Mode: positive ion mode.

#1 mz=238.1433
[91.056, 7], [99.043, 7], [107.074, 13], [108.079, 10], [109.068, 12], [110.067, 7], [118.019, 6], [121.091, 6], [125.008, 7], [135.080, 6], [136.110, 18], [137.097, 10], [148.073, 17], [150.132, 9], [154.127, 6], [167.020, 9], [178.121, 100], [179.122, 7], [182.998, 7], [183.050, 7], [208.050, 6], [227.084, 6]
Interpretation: Composition C13H20NO3+; not identified further. A better scan would help confirm this. Some main peaks are unassigned, so the spectrum may be mixed. Retention time: 4.9 min.

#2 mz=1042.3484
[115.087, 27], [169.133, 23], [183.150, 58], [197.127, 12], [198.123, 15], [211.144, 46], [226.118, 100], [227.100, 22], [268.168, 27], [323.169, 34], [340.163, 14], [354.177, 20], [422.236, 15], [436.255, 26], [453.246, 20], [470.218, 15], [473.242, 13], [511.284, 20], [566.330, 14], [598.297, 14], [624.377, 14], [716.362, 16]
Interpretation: Small ions: 115.087 C5H11N2O+. No formula scored well. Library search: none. Retention time: 5.0 min.

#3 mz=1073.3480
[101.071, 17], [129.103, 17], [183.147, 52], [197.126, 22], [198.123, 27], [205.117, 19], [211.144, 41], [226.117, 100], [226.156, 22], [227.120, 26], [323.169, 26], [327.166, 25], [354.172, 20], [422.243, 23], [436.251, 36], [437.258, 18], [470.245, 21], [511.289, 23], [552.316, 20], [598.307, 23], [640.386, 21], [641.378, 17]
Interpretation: Small ions: 129.103 C6H13N2O+, 101.071 C4H9N2O+. No formula scored well. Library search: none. Retention time: 5.1 min.

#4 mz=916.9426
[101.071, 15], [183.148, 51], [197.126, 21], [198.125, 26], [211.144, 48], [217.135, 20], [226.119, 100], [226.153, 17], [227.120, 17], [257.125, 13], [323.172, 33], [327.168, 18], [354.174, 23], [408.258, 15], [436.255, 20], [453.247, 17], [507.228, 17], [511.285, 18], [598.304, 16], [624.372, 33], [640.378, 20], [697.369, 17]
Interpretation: Small ions: 101.071 C4H9N2O+. No formula scored well. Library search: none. Retention time: 5.1 min.

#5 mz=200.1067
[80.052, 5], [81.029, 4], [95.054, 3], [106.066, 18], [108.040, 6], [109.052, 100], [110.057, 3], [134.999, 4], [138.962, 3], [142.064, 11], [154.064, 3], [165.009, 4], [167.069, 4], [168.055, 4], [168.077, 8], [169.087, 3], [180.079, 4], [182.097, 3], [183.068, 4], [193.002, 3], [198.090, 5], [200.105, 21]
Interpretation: Likely formula C13H13NO ([M+H]+, ion C13H14NO+). Class: Benzene and substituted derivatives. A better scan would help confirm this. Estimated probability 0.93. Retention time: 5.1 min.
Candidates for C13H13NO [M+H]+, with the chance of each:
4-(2-methylanilino)phenol, Cc1ccccc1Nc1ccc(O)cc1: 19%
other: 81%
Peak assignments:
200.105 C13H14NO+ precursor
109.052 C6H7NO+•
106.066 C7H8N+

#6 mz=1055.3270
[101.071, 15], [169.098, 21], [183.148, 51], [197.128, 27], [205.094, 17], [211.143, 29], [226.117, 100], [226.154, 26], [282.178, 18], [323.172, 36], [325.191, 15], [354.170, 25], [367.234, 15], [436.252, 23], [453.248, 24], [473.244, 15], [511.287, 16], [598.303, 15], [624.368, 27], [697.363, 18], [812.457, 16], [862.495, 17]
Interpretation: Small ions: 101.071 C4H9N2O+. No formula scored well. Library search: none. Retention time: 5.1 min.

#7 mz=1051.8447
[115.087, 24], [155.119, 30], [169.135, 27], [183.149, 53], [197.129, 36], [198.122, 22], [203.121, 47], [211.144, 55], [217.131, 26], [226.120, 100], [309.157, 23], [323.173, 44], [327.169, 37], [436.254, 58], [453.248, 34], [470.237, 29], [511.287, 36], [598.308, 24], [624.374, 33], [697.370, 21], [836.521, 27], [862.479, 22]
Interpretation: Small ions: 155.119 C8H15N2O+, 115.087 C5H11N2O+. No formula scored well. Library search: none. Retention time: 5.2 min.

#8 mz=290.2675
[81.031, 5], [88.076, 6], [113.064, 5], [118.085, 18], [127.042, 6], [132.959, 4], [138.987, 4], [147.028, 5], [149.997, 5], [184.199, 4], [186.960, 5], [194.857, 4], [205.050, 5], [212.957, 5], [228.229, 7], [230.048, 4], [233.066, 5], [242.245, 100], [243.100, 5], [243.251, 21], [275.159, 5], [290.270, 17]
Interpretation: Composition C16H36NO3+; not identified further. A better scan would help confirm this. Some main peaks are unassigned, so the spectrum may be mixed. Retention time: 5.4 min.

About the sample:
Sample origin: Homo sapiens
Instrument: maXis
Extract: methanol-water (4:1)
Material: breast milk
Clinical group: healthy
Method: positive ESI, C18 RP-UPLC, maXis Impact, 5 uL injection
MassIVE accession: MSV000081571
